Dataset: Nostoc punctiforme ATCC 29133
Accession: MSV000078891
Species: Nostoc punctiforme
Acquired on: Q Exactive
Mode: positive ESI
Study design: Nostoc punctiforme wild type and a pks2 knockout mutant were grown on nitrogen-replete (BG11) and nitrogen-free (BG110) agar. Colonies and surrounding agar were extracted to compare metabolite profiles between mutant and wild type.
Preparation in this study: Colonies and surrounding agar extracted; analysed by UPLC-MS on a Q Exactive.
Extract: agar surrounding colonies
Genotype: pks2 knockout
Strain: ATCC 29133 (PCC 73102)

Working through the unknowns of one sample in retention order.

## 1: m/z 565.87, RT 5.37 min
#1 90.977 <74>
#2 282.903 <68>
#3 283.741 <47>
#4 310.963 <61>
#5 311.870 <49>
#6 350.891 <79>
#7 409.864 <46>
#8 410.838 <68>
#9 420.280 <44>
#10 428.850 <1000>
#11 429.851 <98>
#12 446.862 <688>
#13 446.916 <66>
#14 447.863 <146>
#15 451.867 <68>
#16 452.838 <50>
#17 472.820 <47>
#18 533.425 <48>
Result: Likely inorganic or metal-containing ion. Estimated probability 0.80.

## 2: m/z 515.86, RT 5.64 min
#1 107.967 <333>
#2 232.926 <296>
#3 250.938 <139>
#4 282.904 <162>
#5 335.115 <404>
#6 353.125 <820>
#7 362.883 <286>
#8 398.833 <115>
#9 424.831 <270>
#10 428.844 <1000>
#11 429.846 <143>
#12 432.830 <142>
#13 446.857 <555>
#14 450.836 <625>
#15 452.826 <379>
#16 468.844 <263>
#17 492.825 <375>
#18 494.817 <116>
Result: Likely inorganic or metal-containing ion. Estimated probability 0.80.

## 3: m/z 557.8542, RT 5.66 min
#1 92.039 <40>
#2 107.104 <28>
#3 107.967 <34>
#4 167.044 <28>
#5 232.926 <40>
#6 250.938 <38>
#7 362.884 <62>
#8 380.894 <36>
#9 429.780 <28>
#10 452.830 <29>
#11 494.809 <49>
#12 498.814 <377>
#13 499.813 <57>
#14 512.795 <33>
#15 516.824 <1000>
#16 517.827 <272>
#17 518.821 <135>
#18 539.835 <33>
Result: Likely inorganic or metal-containing ion. Estimated probability 0.80.

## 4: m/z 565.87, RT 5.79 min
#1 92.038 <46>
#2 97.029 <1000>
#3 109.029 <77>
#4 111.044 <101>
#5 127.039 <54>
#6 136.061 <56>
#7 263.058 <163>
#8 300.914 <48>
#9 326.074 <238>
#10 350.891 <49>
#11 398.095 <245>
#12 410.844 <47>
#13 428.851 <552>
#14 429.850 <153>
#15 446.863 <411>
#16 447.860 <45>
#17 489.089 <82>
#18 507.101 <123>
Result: Likely inorganic or metal-containing ion. This scan alone may not settle the call. Estimated probability 0.78.

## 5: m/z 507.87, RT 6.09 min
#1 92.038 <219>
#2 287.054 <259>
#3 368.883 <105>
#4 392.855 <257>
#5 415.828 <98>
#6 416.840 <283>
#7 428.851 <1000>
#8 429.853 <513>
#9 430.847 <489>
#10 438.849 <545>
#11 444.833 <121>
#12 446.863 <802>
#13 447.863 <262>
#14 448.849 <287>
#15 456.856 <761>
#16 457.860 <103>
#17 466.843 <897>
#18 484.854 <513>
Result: Likely inorganic or metal-containing ion. Estimated probability 0.80.

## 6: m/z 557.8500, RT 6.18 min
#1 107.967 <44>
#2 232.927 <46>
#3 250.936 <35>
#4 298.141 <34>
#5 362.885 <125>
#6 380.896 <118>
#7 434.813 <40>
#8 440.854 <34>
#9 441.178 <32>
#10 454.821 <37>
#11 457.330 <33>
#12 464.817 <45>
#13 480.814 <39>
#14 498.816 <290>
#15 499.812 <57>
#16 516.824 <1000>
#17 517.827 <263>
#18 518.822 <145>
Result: Likely inorganic or metal-containing ion. Estimated probability 0.80.

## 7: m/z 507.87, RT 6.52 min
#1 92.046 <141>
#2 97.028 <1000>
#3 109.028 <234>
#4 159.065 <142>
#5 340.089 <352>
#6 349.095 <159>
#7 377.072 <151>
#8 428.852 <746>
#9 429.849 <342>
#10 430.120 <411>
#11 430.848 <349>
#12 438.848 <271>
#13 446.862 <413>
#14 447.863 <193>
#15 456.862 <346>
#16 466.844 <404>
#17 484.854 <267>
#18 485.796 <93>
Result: Likely inorganic or metal-containing ion. Estimated probability 0.80.

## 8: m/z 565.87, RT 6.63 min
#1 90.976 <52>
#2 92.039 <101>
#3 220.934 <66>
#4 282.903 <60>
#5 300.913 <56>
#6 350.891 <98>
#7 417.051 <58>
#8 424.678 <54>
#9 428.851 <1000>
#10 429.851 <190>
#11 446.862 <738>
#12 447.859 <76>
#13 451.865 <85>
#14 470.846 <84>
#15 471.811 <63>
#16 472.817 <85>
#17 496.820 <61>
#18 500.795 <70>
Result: Likely inorganic or metal-containing ion. Estimated probability 0.80.

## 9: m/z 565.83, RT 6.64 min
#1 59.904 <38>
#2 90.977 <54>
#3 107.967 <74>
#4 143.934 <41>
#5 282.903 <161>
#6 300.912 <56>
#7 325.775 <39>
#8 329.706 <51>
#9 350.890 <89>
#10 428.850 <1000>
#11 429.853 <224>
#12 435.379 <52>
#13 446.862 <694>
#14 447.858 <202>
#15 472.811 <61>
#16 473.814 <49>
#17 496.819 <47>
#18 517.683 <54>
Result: Likely inorganic or metal-containing ion. Estimated probability 0.80.

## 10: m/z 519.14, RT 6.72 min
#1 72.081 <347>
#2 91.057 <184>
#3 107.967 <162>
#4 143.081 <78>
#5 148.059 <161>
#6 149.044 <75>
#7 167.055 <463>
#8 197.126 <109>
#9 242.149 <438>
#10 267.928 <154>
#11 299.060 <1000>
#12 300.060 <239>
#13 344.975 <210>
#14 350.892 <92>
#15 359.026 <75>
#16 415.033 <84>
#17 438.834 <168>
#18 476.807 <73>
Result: Likely siloxane background ion. Estimated probability 0.95.

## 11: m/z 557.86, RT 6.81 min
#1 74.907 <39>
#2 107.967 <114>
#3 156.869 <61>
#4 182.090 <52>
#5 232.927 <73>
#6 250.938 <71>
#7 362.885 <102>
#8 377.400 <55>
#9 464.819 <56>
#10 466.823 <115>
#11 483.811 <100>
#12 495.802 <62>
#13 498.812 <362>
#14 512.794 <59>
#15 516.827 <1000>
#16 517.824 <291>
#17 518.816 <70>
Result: Likely inorganic or metal-containing ion. Estimated probability 0.80.

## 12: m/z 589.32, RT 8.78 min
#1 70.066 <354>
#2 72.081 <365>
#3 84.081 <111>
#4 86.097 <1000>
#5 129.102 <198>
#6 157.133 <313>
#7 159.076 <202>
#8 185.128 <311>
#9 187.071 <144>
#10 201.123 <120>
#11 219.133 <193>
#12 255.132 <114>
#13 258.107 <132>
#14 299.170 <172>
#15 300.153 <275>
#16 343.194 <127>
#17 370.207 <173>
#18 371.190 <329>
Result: Small ions: 86.097 C5H12N+, 84.081 C5H10N+, 72.081 C4H10N+, 70.066 C4H8N+. Often a marker: 86.097 (leucine or isoleucine immonium), 70.066 (proline immonium); isomers are possible.

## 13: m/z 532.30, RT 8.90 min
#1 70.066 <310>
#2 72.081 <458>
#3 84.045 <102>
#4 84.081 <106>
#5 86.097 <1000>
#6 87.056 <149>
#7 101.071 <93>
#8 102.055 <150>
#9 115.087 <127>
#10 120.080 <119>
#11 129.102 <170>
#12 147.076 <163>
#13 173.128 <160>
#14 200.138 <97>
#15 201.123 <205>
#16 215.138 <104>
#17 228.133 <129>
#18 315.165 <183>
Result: Small ions: 120.080 C8H10N+, 115.087 C5H11N2O+, 102.055 C4H8NO2+, 101.071 C4H9N2O+, 87.056 C3H7N2O+, 86.097 C5H12N+, 84.081 C5H10N+, 84.045 C4H6NO+, 72.081 C4H10N+, 70.066 C4H8N+. Often a marker: 86.097 (leucine or isoleucine immonium), 70.066 (proline immonium); isomers are possible.

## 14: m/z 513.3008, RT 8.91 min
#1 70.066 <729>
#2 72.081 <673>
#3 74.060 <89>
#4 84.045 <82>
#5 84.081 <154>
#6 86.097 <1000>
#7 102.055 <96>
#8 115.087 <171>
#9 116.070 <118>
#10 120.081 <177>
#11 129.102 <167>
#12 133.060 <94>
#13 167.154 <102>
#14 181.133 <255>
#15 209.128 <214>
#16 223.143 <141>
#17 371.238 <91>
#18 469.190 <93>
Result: Small ions: 120.081 C8H10N+, 116.070 C5H10NO2+, 115.087 C5H11N2O+, 102.055 C4H8NO2+, 86.097 C5H12N+, 84.081 C5H10N+, 84.045 C4H6NO+, 74.060 C3H8NO+, 72.081 C4H10N+, 70.066 C4H8N+. Often a marker: 120.081 (phenylalanine immonium), 86.097 (leucine or isoleucine immonium), 84.081 (lysine or pipecolate immonium); isomers are possible.

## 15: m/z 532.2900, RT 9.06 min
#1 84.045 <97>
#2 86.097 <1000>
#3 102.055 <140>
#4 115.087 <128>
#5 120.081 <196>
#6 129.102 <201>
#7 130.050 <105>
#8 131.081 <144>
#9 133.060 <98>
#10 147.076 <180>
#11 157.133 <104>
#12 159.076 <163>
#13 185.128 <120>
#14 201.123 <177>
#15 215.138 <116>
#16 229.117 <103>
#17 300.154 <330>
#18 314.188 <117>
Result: Small ions: 131.081 C5H11N2O2+, 130.050 C5H8NO3+, 120.081 C8H10N+, 115.087 C5H11N2O+, 102.055 C4H8NO2+, 86.097 C5H12N+, 84.045 C4H6NO+. Often a marker: 120.081 (phenylalanine immonium), 86.097 (leucine or isoleucine immonium); isomers are possible.

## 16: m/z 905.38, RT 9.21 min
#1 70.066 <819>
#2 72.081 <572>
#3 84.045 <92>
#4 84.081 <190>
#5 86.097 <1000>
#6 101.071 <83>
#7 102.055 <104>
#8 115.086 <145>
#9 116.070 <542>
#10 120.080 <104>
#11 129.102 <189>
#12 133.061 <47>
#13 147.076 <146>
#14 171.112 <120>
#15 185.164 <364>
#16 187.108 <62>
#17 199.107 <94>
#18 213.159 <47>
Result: Small ions: 120.080 C8H10N+, 116.070 C5H10NO2+, 115.086 C5H11N2O+, 102.055 C4H8NO2+, 101.071 C4H9N2O+, 86.097 C5H12N+, 84.081 C5H10N+, 84.045 C4H6NO+, 72.081 C4H10N+, 70.066 C4H8N+. Often a marker: 86.097 (leucine or isoleucine immonium), 84.081 (lysine or pipecolate immonium), 70.066 (proline immonium); isomers are possible.

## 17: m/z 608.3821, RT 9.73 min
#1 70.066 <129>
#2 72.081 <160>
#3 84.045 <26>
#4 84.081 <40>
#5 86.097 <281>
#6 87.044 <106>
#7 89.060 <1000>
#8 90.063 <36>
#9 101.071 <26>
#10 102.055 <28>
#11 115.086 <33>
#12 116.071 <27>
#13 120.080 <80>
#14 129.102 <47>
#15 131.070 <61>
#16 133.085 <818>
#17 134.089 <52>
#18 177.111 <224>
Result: Small ions: 120.080 C8H10N+, 89.060 C4H9O2+, 87.044 C4H7O2+, 86.097 C5H12N+, 72.081 C4H10N+, 70.066 C4H8N+. Often a marker: 89.060 (polyethylene glycol unit), 86.097 (leucine or isoleucine immonium); isomers are possible.

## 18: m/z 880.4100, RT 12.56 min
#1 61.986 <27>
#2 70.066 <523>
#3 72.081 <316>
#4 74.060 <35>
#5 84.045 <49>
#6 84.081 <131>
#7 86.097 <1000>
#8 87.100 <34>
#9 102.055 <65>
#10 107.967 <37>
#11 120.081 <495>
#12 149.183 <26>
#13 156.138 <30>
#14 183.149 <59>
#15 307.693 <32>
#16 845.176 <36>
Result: Small ions: 120.081 C8H10N+, 102.055 C4H8NO2+, 86.097 C5H12N+, 84.081 C5H10N+, 72.081 C4H10N+, 70.066 C4H8N+. Often a marker: 120.081 (phenylalanine immonium), 86.097 (leucine or isoleucine immonium), 70.066 (proline immonium); isomers are possible.

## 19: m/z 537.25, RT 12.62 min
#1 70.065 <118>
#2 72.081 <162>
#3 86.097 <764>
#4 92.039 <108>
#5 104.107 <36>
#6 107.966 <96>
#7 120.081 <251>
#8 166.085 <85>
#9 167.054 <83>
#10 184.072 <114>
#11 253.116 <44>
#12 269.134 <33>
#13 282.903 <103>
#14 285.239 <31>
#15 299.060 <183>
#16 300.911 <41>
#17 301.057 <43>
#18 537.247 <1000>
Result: Small ions: 120.081 C8H10N+, 86.097 C5H12N+, 72.081 C4H10N+, 70.065 C4H8N+. Often a marker: 120.081 (phenylalanine immonium), 70.065 (proline immonium); isomers are possible.

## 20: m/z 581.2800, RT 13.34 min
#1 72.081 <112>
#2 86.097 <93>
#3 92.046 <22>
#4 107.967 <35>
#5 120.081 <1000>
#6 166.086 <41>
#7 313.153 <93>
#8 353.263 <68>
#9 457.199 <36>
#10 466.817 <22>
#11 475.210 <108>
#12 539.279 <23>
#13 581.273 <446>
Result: Small ions: 120.081 C8H10N+, 86.097 C5H12N+, 72.081 C4H10N+. Often a marker: 120.081 (phenylalanine immonium); isomers are possible.

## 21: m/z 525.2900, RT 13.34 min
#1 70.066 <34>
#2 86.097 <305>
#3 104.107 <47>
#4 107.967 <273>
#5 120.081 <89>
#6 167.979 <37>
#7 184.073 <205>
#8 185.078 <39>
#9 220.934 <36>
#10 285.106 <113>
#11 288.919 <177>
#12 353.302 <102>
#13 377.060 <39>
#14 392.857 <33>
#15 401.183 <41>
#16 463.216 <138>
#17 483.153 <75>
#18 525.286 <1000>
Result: Small ions: 120.081 C8H10N+, 104.107 C5H14NO+, 86.097 C5H12N+, 70.066 C4H8N+. Often a marker: 120.081 (phenylalanine immonium), 104.107 (choline); isomers are possible.

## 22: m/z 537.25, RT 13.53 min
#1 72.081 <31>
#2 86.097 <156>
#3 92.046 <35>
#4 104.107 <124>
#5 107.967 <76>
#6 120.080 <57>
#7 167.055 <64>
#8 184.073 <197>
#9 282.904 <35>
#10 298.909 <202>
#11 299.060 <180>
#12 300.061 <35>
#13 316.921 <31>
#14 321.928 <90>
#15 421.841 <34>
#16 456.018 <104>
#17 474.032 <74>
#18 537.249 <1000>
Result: Small ions: 120.080 C8H10N+, 104.107 C5H14NO+, 86.097 C5H12N+, 72.081 C4H10N+. Often a marker: 120.080 (phenylalanine immonium), 104.107 (choline); isomers are possible.

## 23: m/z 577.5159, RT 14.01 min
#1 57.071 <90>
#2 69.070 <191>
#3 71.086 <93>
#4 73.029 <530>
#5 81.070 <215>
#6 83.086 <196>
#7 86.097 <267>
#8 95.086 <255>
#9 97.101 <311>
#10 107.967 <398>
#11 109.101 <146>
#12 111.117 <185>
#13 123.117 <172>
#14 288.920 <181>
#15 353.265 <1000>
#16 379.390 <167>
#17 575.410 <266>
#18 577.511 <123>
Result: Small ions: 123.117 C9H15+, 111.117 C8H15+, 109.101 C8H13+, 97.101 C7H13+, 95.086 C7H11+, 86.097 C5H12N+, 83.086 C6H11+, 81.070 C6H9+, 73.029 C3H5O2+, 71.086 C5H11+, 69.070 C5H9+, 57.071 C4H9+. Often a marker: 86.097 (leucine or isoleucine immonium); isomers are possible.

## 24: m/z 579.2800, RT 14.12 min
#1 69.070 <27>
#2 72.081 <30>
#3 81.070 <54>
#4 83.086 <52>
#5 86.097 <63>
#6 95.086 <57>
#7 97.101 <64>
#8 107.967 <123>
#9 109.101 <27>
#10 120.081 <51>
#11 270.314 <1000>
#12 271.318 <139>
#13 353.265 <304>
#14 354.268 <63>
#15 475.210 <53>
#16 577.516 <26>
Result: Small ions: 120.081 C8H10N+, 97.101 C7H13+, 95.086 C7H11+, 86.097 C5H12N+, 83.086 C6H11+, 81.070 C6H9+.

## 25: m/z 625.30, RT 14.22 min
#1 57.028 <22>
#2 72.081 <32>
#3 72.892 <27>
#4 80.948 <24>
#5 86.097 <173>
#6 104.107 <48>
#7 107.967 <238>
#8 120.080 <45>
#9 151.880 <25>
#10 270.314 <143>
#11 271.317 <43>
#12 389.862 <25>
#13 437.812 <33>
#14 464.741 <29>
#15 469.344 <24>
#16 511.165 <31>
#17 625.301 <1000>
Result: Small ions: 120.080 C8H10N+, 104.107 C5H14NO+, 86.097 C5H12N+, 72.081 C4H10N+. Often a marker: 120.080 (phenylalanine immonium), 104.107 (choline), 86.097 (leucine or isoleucine immonium); isomers are possible.
